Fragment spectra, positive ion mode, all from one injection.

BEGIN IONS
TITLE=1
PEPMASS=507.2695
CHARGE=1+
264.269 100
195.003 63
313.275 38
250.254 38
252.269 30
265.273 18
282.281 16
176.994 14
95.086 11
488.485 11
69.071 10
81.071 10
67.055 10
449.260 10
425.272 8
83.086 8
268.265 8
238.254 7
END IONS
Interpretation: Composition C22H45NaO9P+; not identified further. This ion alone may not settle the call. Retention time: 13.1 min.

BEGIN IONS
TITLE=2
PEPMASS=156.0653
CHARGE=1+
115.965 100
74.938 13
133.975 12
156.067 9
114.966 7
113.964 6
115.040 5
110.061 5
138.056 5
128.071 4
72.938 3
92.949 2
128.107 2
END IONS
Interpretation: Best ion formula, uncertain: C7H10NO3+. This spectrum alone may not be enough to confirm it. Much of the strong signal is not assigned to this ion. Retention time: 13.1 min.

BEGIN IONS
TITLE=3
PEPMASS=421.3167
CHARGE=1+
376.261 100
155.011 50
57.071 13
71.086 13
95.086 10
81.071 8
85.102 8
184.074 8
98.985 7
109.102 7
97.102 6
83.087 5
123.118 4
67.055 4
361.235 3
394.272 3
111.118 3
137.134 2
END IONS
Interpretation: Neutral losses: C2H7N to 376.261. By mass alone: 109.102 C8H13+, 97.102 C7H13+, 95.086 C7H11+, 85.102 C6H13+, 81.071 C6H9+, 71.086 C5H11+. Retention time: 13.1 min.

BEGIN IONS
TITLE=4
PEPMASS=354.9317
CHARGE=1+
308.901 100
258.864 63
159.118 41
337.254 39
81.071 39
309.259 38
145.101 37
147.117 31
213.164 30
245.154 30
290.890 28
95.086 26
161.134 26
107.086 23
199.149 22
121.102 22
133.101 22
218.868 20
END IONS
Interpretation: By mass alone: 147.117 C11H15+, 145.101 C11H13+, 121.102 C9H13+, 107.086 C8H11+, 95.086 C7H11+, 81.071 C6H9+. Retention time: 13.1 min.

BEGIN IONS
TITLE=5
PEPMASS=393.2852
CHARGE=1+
376.260 100 C21H34N3O3+
155.011 10
57.071 4
377.263 3
95.086 3
71.086 2
268.183 2
81.071 2
228.040 2
END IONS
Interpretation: Best ion formula, uncertain: C21H37N4O3+. This scan alone may not settle the call. (p = 0.80). Retention time: 13.1 min.

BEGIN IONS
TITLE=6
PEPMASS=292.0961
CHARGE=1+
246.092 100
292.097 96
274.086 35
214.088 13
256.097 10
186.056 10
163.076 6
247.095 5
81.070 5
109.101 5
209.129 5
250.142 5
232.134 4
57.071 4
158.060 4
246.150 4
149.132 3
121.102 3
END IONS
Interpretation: Candidate ion formulas, none certain: C10H18N3O5S+ (55% of fragment height). Neutral losses: CH2O2 to 246.092. By mass alone: 81.070 C6H9+. Retention time: 13.1 min.

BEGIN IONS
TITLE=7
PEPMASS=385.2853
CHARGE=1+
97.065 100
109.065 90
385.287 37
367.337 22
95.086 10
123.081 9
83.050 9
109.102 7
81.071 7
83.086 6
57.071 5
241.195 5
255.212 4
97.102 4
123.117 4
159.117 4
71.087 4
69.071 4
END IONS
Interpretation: Candidate ion formulas, none certain: C22H42O3P+ (83% of fragment height); C24H37N2O2+ (86% of fragment height). Under C22H42O3P+: assigned ions: 255.212 C19H27+, 159.117 C12H15+, 123.117 C9H15+, 109.102 C8H13+, 97.102 C7H13+, 95.086 C7H11+, 83.086 C6H11+, 81.071 C6H9+, 57.071 C4H9+. Retention time: 13.1 min.

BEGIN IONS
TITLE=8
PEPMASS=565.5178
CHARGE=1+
264.269 100
83.086 51 C6H11+
265.273 48
95.086 46 C7H11+
57.071 45 C4H9+
247.243 43 C18H31+
81.071 39 C6H9+
97.102 39 C7H13+
135.118 38 C10H15+
69.071 36 C5H9+
71.086 36 C5H11+
109.102 35 C8H13+
265.251 34
121.102 33 C9H13+
149.133 31 C11H17+
85.102 24 C6H13+
139.112 19 C9H15O+
93.070 17 C7H9+
END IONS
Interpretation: Best ion formula, uncertain: C36H69O4+. This scan alone may not settle the call. (p = 0.78). Retention time: 13.1 min.

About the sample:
Source given for the study: cereal vinegar sediment (food)
Mass spectrometer: Q Exactive HF-X
Extract: 80% methanol
Material: cereal vinegar sediment
Method: positive mode, HSS T3, Q Exactive HF-X
Study: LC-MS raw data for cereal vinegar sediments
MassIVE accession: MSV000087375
